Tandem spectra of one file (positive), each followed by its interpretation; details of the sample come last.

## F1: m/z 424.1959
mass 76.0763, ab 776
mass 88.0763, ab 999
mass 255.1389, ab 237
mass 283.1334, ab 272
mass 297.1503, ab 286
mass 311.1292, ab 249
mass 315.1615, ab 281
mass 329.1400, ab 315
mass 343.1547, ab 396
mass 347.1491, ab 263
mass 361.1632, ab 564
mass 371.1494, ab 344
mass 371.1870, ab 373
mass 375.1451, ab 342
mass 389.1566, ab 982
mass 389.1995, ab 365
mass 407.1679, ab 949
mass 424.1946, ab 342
Tentative composition C21H30NO8+. Retention 461 s.
Assigned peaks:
- 255.1389 C17H19O2+
- 283.1334 C18H19O3+
- 297.1503 C19H21O3+
- 311.1292 C19H19O4+
- 315.1615 C19H23O4+
- 329.1400 C19H21O5+
- 343.1547 C20H23O5+
- 347.1491 C19H23O6+
- 371.1494 C21H23O6+
- 375.1451 C20H23O7+
- 424.1946 precursor

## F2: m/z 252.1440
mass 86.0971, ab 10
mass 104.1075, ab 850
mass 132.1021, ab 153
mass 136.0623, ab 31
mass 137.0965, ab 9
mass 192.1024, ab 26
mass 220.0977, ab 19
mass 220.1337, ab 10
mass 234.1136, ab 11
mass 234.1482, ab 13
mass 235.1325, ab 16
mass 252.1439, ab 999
Ion C10H22NO6+, likely [M]+ of C10H22NO6; structure open. Retention 402 s.
Assigned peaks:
- 104.1075 C5H14NO+
- 132.1021 C6H14NO2+
- 252.1439 precursor
Structure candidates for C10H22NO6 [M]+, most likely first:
- 20% C[N+](C)(C)CCOC(=O)C(O)C(O)C(O)CO (in silico)
- 80% none of these

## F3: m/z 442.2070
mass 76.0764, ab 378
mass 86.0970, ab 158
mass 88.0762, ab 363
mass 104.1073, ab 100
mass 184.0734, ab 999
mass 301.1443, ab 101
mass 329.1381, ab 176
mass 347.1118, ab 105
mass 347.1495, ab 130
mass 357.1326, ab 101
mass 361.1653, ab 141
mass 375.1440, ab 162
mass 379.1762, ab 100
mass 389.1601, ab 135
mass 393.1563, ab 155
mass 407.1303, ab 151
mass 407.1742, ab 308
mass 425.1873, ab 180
By mass alone: 104.1073 C5H14NO+, 88.0762 C4H10NO+, 86.0970 C5H12N+, 76.0764 C3H10NO+. No formula scored well. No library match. Retention 455 s.

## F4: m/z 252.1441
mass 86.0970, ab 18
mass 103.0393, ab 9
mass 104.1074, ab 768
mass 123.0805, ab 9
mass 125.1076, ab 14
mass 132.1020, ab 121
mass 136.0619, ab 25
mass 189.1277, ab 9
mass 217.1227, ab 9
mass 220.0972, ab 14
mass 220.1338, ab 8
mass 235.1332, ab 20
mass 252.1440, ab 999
Ion C10H22NO6+, likely [M]+ of C10H22NO6; structure open. Retention 469 s.
Assigned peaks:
- 104.1074 C5H14NO+
- 132.1020 C6H14NO2+
- 252.1440 precursor
Structure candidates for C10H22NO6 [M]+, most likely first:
- 20% C[N+](C)(C)CCOC(=O)C(O)C(O)C(O)CO (in silico)
- 80% none of these

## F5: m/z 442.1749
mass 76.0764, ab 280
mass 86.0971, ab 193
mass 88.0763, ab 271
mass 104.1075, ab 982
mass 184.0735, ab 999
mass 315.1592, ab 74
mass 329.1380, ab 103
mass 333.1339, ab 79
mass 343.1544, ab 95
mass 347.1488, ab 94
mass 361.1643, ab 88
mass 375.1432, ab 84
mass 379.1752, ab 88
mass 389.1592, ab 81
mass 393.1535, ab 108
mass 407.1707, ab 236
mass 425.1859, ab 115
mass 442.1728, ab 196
By mass alone: 104.1075 C5H14NO+, 88.0763 C4H10NO+, 86.0971 C5H12N+, 76.0764 C3H10NO+. Possible markers: 104.1075 (choline). Ranked ion formulas (unconfirmed): C16H35ClNNaO7P+ 0.46; C19H29N3O7P+ 0.10. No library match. Retention 469 s.

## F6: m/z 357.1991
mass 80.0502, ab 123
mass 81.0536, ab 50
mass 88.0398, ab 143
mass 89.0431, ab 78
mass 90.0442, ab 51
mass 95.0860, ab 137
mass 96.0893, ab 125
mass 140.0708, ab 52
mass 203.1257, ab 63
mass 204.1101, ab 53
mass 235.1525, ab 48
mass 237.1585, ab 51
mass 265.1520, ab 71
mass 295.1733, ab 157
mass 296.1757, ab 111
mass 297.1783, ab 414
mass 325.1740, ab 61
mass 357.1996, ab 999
Precursor loses CH4O to 325.1740, C2H4O2 to 297.1783. By mass alone: 95.0860 C7H11+, 88.0398 C3H6NO2+, 80.0502 C5H6N+. No formula scored well. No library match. Retention 387 s.

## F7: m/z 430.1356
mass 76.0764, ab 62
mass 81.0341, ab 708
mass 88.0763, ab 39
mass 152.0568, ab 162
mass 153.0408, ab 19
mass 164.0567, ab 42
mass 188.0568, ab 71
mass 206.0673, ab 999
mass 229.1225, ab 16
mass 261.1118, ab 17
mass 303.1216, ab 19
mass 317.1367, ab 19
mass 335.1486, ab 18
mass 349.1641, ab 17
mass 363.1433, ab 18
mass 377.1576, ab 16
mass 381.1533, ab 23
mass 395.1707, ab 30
By mass alone: 81.0341 C5H5O+, 76.0764 C3H10NO+. No formula scored well. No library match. Retention 493 s.

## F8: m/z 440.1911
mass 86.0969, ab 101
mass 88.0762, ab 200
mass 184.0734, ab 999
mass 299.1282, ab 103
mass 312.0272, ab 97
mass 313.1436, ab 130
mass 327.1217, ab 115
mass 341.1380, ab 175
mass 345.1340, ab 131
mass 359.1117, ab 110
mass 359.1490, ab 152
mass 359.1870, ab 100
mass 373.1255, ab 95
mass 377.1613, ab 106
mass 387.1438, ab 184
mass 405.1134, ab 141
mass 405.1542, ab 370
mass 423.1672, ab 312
Precursor loses NH3 to 423.1672, H2O + NH3 to 405.1542. Ranked ion formulas (unconfirmed): C21H30NO9+ 0.78. Assuming C21H30NO9+: peaks explained: 423.1672 C21H27O9+, 405.1542 C21H25O8+, 387.1438 C21H23O7+, 377.1613 C20H25O7+, 359.1490 C20H23O6+, 345.1340 C19H21O6+, 341.1380 C20H21O5+, 313.1436 C19H21O4+, 299.1282 C18H19O4+. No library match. Retention 388 s.

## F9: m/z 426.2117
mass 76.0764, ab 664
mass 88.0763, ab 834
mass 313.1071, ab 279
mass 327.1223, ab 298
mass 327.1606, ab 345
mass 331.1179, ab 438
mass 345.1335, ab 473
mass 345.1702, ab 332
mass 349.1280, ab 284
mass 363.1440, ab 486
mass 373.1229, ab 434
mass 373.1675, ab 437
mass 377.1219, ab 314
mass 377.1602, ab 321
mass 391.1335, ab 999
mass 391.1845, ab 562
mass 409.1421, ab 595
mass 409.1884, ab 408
Ion formula C21H32NO8+; adduct and structure open. Retention 416 s.
Assigned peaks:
- 313.1071 C18H17O5+
- 327.1606 C20H23O4+
- 331.1179 C18H19O6+
- 345.1335 C19H21O6+
- 345.1702 C20H25O5+
- 349.1280 C18H21O7+
- 363.1440 C19H23O7+
- 373.1675 C21H25O6+
- 377.1602 C20H25O7+
- 409.1884 C21H29O8+

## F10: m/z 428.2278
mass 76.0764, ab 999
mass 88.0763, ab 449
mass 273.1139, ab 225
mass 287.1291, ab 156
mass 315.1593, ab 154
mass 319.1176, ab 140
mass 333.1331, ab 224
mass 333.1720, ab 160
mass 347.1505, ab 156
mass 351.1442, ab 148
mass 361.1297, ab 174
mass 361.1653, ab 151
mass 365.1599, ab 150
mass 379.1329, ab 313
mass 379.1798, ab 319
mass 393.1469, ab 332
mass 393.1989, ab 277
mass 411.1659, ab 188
Tentative composition C21H34NO8+. Retention 518 s.
Assigned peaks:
- 315.1593 C19H23O4+
- 333.1331 C18H21O6+
- 333.1720 C19H25O5+
- 347.1505 C19H23O6+
- 351.1442 C18H23O7+
- 361.1653 C20H25O6+
- 365.1599 C19H25O7+

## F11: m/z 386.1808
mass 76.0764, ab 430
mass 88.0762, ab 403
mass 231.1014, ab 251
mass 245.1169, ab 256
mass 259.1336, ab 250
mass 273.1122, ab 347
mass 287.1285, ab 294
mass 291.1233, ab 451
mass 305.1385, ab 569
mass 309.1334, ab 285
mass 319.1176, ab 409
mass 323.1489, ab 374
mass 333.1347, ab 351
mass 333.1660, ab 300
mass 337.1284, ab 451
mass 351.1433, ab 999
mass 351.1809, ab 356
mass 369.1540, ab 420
Ion formula C18H28NO8+; adduct and structure open. Retention 426 s.
Assigned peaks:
- 259.1336 C16H19O3+
- 273.1122 C16H17O4+
- 287.1285 C17H19O4+
- 291.1233 C16H19O5+
- 305.1385 C17H21O5+
- 309.1334 C16H21O6+
- 319.1176 C17H19O6+
- 323.1489 C17H23O6+
- 333.1347 C18H21O6+
- 337.1284 C17H21O7+
- 369.1540 C18H25O8+

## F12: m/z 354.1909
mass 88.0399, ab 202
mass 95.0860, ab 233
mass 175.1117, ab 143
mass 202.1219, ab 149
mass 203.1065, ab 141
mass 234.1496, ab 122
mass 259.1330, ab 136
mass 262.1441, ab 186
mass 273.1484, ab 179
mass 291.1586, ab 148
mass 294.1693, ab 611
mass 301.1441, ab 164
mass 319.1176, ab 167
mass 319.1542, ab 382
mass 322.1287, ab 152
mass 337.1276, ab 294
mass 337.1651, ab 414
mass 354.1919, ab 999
Ion formula C18H28NO6+; adduct and structure open. Retention 427 s.
Assigned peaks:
- 88.0399 C3H6NO2+
- 95.0860 C7H11+
- 175.1117 C12H15O+
- 203.1065 C13H15O2+
- 234.1496 C14H20NO2+
- 259.1330 C16H19O3+
- 262.1441 C15H20NO3+
- 273.1484 C17H21O3+
- 301.1441 C18H21O4+
- 319.1542 C18H23O5+
- 337.1651 C18H25O6+
- 354.1919 precursor

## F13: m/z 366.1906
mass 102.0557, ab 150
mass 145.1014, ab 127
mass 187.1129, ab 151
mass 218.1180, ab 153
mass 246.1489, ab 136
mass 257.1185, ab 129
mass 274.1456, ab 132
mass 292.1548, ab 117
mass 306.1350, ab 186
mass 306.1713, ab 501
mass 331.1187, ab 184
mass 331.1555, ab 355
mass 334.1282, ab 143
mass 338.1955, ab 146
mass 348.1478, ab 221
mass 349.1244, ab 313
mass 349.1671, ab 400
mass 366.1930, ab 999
Tentative composition C19H28NO6+. Retention 387 s.
Assigned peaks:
- 145.1014 C11H13+
- 187.1129 C13H15O+
- 218.1180 C13H16NO2+
- 246.1489 C15H20NO2+
- 257.1185 C16H17O3+
- 274.1456 C16H20NO3+
- 292.1548 C16H22NO4+
- 306.1350 C16H20NO5+
- 306.1713 C17H24NO4+
- 331.1555 C19H23O5+
- 349.1671 C19H25O6+
- 366.1930 precursor

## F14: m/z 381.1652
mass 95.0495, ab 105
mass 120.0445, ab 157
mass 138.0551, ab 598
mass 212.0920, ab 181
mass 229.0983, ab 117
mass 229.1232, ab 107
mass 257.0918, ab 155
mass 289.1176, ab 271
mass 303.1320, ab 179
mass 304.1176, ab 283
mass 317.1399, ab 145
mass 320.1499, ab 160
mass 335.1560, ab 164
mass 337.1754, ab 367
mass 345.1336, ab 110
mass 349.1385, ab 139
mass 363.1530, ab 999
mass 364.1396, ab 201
Ion C18H25N2O7+, likely [M+H]+ of C18H24N2O7; structure open. Retention 388 s.
Assigned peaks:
- 95.0495 C6H7O+
- 120.0445 C7H6NO+
- 138.0551 C7H8NO2+
- 212.0920 C10H14NO4+
- 229.0983 C13H13N2O2+
- 229.1232 C15H17O2+
- 289.1176 C12H19NO7+•
- 303.1320 C13H21NO7+•
- 320.1499 C17H22NO5+
- 337.1754 C17H25N2O5+
- 364.1396 C18H22NO7+

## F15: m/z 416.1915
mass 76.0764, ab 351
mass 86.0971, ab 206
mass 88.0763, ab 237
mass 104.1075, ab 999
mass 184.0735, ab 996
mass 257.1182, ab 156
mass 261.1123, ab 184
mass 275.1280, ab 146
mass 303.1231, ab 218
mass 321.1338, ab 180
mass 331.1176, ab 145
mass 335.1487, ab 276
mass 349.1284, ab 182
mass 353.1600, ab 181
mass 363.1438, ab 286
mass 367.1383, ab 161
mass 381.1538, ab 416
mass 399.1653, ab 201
Precursor loses NH3 to 399.1653. By mass alone: 104.1075 C5H14NO+, 88.0763 C4H10NO+, 86.0971 C5H12N+, 76.0764 C3H10NO+. Possible markers: 104.1075 (choline). No formula scored well. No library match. Retention 415 s.

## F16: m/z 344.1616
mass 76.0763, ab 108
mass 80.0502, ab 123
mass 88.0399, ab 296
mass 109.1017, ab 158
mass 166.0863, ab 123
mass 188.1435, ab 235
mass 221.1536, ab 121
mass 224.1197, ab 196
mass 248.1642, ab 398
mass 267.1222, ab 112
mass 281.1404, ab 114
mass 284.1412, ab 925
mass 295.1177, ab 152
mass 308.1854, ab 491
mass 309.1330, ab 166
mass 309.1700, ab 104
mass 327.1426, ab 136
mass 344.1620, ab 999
Precursor loses HCl to 308.1854, C2H4O2 to 284.1412. By mass alone: 109.1017 C8H13+, 88.0399 C3H6NO2+, 80.0502 C5H6N+, 76.0763 C3H10NO+. No formula scored well. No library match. Retention 454 s.

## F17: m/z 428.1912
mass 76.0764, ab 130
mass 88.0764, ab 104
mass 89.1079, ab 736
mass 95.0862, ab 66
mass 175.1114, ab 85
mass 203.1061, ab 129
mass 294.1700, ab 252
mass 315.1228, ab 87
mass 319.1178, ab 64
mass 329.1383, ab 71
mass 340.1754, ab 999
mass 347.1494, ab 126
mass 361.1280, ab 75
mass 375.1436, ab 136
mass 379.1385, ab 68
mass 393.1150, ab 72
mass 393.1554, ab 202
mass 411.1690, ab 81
Tentative composition C20H30NO9+. Retention 394 s.
Assigned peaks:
- 95.0862 C7H11+
- 294.1700 C16H24NO4+
- 315.1228 C18H19O5+
- 319.1178 C17H19O6+
- 329.1383 C19H21O5+
- 340.1754 C17H26NO6+
- 347.1494 C19H23O6+
- 361.1280 C19H21O7+
- 375.1436 C20H23O7+
- 379.1385 C19H23O8+
- 393.1554 C20H25O8+

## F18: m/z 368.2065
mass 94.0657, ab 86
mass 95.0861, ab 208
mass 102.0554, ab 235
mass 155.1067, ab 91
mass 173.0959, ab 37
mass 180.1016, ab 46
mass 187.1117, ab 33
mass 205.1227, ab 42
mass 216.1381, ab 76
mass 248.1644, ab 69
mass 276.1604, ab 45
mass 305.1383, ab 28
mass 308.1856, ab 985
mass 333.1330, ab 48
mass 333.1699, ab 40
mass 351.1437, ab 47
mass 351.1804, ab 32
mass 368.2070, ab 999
Ion C19H30NO6+, likely [M+H]+ of C19H29NO6; structure open. Retention 392 s.
Assigned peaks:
- 94.0657 C6H8N+
- 95.0861 C7H11+
- 102.0554 C4H8NO2+
- 155.1067 C9H15O2+
- 180.1016 C10H14NO2+
- 205.1227 C13H17O2+
- 216.1381 C14H18NO+
- 248.1644 C15H22NO2+
- 276.1604 C16H22NO3+
- 308.1856 C17H26NO4+
- 333.1699 C19H25O5+
- 368.2070 precursor

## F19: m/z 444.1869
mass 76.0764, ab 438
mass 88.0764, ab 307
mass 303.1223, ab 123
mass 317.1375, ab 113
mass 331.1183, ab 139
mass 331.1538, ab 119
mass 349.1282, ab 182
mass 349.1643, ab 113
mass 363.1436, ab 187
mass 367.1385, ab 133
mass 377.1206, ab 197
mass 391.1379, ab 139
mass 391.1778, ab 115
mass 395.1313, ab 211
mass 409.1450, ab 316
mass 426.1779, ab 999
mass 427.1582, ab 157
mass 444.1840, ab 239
Tentative composition C20H30NO10+. Retention 433 s.
Assigned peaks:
- 331.1183 C18H19O6+
- 331.1538 C19H23O5+
- 349.1282 C18H21O7+
- 349.1643 C19H25O6+
- 363.1436 C19H23O7+
- 367.1385 C18H23O8+
- 426.1779 C20H28NO9+
- 444.1840 precursor

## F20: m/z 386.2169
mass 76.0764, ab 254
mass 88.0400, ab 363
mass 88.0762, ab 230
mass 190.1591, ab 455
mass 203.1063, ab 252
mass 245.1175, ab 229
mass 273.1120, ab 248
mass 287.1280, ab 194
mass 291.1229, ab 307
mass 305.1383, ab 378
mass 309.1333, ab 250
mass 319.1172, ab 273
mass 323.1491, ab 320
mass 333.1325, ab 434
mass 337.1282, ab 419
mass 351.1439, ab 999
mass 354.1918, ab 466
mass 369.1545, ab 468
Tentative composition C19H32NO7+. The call may need more than this one scan. Retention 419 s.
Assigned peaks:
- 76.0764 C3H10NO+
- 88.0400 C3H6NO2+
- 88.0762 C4H10NO+
- 190.1591 C13H20N+
- 273.1120 C16H17O4+
- 287.1280 C17H19O4+
- 291.1229 C16H19O5+
- 305.1383 C17H21O5+
- 309.1333 C16H21O6+
- 323.1491 C17H23O6+
- 354.1918 C18H28NO6+

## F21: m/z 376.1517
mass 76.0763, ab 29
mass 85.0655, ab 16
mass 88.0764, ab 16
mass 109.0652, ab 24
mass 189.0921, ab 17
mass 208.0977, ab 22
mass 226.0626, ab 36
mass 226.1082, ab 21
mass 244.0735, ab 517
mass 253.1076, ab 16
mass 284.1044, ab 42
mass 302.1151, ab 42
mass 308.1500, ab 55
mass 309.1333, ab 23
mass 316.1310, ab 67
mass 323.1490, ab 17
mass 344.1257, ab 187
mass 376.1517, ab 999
Precursor loses CH4O to 344.1257, C2H4O2 to 316.1310. By mass alone: 76.0763 C3H10NO+. Ranked ion formulas (unconfirmed): C16H27NO7P+ 0.12. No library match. Retention 408 s.

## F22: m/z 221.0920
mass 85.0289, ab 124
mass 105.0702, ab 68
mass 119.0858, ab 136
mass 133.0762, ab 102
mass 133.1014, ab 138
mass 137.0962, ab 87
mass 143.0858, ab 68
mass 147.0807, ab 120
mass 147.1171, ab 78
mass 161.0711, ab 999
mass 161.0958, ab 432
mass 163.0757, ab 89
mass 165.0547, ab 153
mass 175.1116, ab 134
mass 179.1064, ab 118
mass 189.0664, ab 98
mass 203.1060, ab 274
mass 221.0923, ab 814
Tentative composition C11H13N2O3+. Retention 425 s.
Assigned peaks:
- 85.0289 C4H5O2+
- 105.0702 C8H9+
- 119.0858 C9H11+
- 133.0762 C8H9N2+
- 133.1014 C10H13+
- 137.0962 C9H13O+
- 147.0807 C10H11O+
- 161.0711 C9H9N2O+
- 165.0547 C9H9O3+
- 189.0664 C10H9N2O2+
- 221.0923 precursor

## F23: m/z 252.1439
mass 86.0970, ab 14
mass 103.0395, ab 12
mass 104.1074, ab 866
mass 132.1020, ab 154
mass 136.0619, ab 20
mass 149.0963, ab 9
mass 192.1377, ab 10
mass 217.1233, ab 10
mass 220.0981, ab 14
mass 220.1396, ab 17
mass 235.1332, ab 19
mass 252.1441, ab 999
Ion C10H22NO6+, likely [M]+ of C10H22NO6; structure open. Retention 539 s.
Assigned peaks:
- 104.1074 C5H14NO+
- 132.1020 C6H14NO2+
- 252.1441 precursor
Structure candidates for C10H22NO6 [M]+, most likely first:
- 20% C[N+](C)(C)CCOC(=O)C(O)C(O)C(O)CO (in silico)
- 80% none of these

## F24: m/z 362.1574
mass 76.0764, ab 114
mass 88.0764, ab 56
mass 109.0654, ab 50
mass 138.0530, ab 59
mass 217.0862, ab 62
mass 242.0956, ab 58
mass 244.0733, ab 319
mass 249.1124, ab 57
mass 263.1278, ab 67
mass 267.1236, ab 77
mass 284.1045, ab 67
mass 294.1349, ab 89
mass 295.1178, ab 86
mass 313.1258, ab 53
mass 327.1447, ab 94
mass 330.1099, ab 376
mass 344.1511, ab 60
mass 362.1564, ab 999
By mass alone: 109.0654 C7H9O+, 88.0764 C4H10NO+, 76.0764 C3H10NO+. No formula scored well. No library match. Retention 397 s.

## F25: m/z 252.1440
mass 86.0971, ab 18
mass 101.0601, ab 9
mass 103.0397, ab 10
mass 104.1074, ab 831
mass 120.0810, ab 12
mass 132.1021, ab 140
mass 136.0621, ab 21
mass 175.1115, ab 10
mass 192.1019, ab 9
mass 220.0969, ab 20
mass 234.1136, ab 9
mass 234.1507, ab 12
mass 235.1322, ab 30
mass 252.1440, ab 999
Ion C10H22NO6+, likely [M]+ of C10H22NO6; structure open. Retention 436 s.
Assigned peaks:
- 104.1074 C5H14NO+
- 132.1021 C6H14NO2+
- 252.1440 precursor
Structure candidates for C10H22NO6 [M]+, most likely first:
- 20% C[N+](C)(C)CCOC(=O)C(O)C(O)C(O)CO (in silico)
- 80% none of these

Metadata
Source given for the study: environmental samples
MS platform: Q Exactive
Preparation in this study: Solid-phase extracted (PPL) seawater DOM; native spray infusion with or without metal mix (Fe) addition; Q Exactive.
Study design: Surface seawater dissolved organic matter extracts from the California Current Ecosystem were analysed by native electrospray mass spectrometry. Extracts were measured with and without addition of a metal mix to study metal-binding functional metabolomics.
Material: surface seawater DOM (PPL extract)
Setting: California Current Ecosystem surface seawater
Method: native electrospray, Q Exactive
Treatment: no metal added
Title: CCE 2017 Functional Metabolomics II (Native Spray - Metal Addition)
